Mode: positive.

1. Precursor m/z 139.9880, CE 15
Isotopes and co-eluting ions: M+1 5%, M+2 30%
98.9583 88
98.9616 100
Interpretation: Reads as inorganic or metal-containing ion. This scan alone may not settle the call. tR 11.5 min.

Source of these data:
Acquired on: Waters SYNAPT G2-S
